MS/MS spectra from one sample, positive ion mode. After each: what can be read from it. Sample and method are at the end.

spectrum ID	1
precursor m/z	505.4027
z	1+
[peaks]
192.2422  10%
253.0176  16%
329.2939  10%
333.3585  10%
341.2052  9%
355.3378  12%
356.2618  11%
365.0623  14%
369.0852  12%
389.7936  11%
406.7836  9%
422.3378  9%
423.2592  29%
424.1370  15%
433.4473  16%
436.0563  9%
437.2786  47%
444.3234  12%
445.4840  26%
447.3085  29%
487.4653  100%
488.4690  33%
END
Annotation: Best ion formula, uncertain: C30H53N2O4+. A better scan would help confirm this. Much of the strong signal is not assigned to this ion. Eluted at 1882 s.

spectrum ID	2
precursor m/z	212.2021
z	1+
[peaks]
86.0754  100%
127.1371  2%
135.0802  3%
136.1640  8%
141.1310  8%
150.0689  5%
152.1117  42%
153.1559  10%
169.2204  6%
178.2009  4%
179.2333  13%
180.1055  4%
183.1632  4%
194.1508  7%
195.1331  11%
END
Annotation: Best ion formula, uncertain: C13H26NO+. A better scan would help confirm this. Much of the strong signal is not assigned to this ion. Eluted at 1883 s.

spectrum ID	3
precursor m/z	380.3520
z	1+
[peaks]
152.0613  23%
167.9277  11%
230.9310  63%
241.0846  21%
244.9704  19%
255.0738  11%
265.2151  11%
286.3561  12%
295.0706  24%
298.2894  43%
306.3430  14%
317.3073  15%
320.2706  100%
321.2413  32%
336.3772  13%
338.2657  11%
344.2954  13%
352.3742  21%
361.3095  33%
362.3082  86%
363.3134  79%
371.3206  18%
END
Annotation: Best ion formula, uncertain: C22H47NNaO2+. This ion alone may not settle the call. Eluted at 1879 s.

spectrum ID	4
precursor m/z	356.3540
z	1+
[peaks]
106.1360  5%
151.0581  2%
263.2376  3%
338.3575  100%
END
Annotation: Composition C22H46NO2+; not identified further. Much of the strong signal is not assigned to this ion. Eluted at 1873 s.

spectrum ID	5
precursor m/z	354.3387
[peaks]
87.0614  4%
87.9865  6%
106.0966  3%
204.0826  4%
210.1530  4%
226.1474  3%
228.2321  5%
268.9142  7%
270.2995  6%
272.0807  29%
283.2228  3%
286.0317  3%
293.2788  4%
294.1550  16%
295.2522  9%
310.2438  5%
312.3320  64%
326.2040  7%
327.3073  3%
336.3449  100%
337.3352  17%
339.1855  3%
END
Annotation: Best ion formula, uncertain: C22H44NO2+. A better scan would help confirm this. Much of the strong signal is not assigned to this ion. Eluted at 1877 s.

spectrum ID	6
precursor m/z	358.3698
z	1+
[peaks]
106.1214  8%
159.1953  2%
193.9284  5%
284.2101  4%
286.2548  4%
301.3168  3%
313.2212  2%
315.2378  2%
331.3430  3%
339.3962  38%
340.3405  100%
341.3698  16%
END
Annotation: Best ion formula, uncertain: C22H48NO2+. Eluted at 1876 s.

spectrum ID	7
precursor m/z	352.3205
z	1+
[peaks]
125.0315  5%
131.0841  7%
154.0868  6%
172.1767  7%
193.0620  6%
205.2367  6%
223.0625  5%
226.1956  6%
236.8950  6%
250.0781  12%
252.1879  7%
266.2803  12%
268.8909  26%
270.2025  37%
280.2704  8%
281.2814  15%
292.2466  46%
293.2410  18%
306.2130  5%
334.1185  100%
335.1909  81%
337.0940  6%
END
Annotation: Composition C20H43NNaO2+; not identified further. This ion alone may not settle the call. Much of the strong signal is not assigned to this ion. Eluted at 1886 s.

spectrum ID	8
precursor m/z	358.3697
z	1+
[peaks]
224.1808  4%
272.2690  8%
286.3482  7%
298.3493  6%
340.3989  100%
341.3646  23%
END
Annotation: Best ion formula, uncertain: C22H48NO2+. Eluted at 1885 s.

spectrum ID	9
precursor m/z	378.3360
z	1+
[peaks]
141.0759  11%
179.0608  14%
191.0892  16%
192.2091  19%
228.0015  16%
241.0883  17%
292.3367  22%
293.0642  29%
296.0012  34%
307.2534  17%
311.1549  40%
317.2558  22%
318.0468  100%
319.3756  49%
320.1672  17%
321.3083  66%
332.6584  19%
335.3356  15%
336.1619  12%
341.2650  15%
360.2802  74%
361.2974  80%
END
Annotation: Composition C22H45NNaO2+; not identified further. This ion alone may not settle the call. Much of the strong signal is not assigned to this ion. Eluted at 1874 s.

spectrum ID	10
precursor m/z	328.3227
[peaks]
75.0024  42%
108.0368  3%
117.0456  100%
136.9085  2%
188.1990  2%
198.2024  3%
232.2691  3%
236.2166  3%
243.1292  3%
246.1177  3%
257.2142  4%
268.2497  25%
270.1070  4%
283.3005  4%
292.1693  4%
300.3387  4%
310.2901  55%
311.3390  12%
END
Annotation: Best ion formula, uncertain: C20H42NO2+. Much of the strong signal is not assigned to this ion. Eluted at 1874 s.

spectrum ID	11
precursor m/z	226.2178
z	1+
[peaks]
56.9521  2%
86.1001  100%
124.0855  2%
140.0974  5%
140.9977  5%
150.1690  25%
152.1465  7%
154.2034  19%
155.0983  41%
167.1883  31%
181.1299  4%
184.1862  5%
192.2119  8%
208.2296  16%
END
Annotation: Best ion formula, uncertain: C14H28NO+. A better scan would help confirm this. Much of the strong signal is not assigned to this ion. Eluted at 1888 s.

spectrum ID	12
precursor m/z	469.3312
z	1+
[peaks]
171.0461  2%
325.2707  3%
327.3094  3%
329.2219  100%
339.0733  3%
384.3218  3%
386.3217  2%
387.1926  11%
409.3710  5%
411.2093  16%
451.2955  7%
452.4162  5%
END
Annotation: Best ion formula, uncertain: C28H46NaO4+. A better scan would help confirm this. Much of the strong signal is not assigned to this ion. Eluted at 1887 s.

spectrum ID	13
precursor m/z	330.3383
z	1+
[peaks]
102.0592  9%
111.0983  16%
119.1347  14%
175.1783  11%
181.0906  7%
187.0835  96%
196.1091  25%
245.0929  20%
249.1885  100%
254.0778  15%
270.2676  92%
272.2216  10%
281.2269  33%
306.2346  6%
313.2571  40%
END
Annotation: Best ion formula, uncertain: C20H44NO2+. Much of the strong signal is not assigned to this ion. Eluted at 1885 s.

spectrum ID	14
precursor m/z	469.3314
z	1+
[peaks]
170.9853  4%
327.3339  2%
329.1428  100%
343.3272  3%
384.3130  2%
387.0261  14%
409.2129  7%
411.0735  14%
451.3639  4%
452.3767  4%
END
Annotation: Best ion formula, uncertain: C28H46NaO4+. A better scan would help confirm this. Much of the strong signal is not assigned to this ion. Eluted at 1878 s.

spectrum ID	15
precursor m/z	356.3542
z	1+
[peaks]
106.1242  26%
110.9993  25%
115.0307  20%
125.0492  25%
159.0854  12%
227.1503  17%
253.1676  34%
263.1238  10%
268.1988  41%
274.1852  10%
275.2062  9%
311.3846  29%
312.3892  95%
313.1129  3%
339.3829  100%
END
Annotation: Best ion formula, uncertain: C22H46NO2+. Eluted at 1883 s.

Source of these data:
Organism: Homo sapiens
MS platform: LTQ Orbitrap Velos
Study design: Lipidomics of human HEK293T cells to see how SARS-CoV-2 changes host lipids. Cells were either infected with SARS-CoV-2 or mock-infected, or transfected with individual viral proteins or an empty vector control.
This injection: material: cells; time: 48 h; treatment: viral protein NSP1 plasmid; strain: HEK293T
Study: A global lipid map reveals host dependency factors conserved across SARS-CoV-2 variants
